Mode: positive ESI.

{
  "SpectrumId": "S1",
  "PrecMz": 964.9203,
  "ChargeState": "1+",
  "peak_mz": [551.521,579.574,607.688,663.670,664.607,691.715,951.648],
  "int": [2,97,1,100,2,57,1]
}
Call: The ion is C61H122NO6+. A better scan would help confirm this. tR 4633 s.

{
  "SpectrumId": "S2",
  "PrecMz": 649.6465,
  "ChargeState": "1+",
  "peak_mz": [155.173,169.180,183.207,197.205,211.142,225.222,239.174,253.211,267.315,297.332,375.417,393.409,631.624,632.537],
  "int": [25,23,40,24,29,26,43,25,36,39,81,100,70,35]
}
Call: Best ion formula, uncertain: C43H85O3+. Some main peaks are unassigned, so the spectrum may be mixed. tR 4627 s.

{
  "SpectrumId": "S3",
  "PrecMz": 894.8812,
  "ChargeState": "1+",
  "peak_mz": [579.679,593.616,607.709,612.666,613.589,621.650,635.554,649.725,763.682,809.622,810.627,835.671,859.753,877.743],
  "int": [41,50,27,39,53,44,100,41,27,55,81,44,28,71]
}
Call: Best ion formula, uncertain: C57H116NO5+. A better scan would help confirm this. Some main peaks are unassigned, so the spectrum may be mixed. tR 4629 s.

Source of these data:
Organism: Homo sapiens
MS platform: LTQ Orbitrap Velos
Preparation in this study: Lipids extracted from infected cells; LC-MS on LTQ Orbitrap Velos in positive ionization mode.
Dose: MOI 5
Strain: 2B4
Method: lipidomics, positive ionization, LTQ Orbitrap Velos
Treatment: mock infection
Time: 24 h post-infection
Material: cells
Dataset: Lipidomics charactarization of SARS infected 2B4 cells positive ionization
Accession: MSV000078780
